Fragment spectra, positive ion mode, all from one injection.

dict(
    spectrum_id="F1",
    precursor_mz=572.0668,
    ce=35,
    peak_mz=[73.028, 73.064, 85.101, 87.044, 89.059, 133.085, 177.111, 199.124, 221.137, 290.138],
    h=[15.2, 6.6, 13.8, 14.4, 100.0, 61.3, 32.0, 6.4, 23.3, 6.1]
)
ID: Reads as multiply charged ion. This ion alone may not settle the call. Confidence 0.90. The spectrum may be mixed. Observed at 2.2 min.

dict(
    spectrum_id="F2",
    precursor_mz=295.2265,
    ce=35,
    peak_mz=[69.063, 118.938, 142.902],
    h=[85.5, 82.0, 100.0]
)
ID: The ion is C18H31O3+. A better scan would help confirm this. Some main peaks are unassigned, so the spectrum may be mixed. Observed at 2.3 min.

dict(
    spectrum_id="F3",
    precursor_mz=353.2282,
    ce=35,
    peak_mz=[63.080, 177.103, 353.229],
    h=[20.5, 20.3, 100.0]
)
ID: Tentative composition C18H34NaO5+. A better scan would help confirm this. Observed at 2.2 min.

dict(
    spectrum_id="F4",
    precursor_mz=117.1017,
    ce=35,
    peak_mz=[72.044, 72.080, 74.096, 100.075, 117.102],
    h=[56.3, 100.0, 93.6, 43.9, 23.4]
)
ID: Likely 1,1-diethylurea, CCN(CC)C(N)=O (C5H12N2O, [M+H]+). Confidence 0.77. Observed at 2.3 min.
Structure candidates for C5H12N2O [M+H]+, most likely first: 1,1-diethylurea, CCN(CC)C(N)=O: 0.77; other: 0.23
Peak formulas, by exact mass: 117.102 C5H13N2O+ precursor; 100.075 C5H10NO+ (NH3 lost); 74.096 C4H12N+ (HNCO lost); 72.080 C4H10N+ (CH3NO lost); 72.044 C3H6NO+ (C2H7N lost)

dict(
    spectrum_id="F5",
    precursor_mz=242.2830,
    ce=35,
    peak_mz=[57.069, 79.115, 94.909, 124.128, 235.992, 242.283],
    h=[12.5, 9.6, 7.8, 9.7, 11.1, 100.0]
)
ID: Tentative composition C16H36N+. Observed at 2.3 min.

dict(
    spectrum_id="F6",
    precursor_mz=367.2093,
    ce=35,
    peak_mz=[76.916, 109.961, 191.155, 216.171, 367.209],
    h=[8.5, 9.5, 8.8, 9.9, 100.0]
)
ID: Tentative composition C20H31O6+. A better scan would help confirm this. Observed at 2.2 min.

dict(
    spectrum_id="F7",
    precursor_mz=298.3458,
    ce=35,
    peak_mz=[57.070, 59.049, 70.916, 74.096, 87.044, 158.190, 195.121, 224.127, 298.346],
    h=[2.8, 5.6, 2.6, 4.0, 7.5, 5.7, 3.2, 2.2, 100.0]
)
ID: Tentative composition C20H44N+. Observed at 2.2 min.

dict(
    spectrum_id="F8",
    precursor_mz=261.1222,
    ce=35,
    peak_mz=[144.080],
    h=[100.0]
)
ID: C14H17N2O3+; most likely C14H16N2O3 as [M+H]+. No structure assigned. Confidence 0.77. Observed at 2.3 min.
Peak formulas, by exact mass: 144.080 C10H10N+ (C4H7NO3 lost)

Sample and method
Organism or sample type: Homo sapiens
MS platform: Obitrap ID-X Tribrid
Sample: clinical group: deceased body donor; material: tibial bone; decomposition stage: Skeletonised; time: 790 days post-mortem; method: HILIC, positive ESI, metabolomics
Dataset: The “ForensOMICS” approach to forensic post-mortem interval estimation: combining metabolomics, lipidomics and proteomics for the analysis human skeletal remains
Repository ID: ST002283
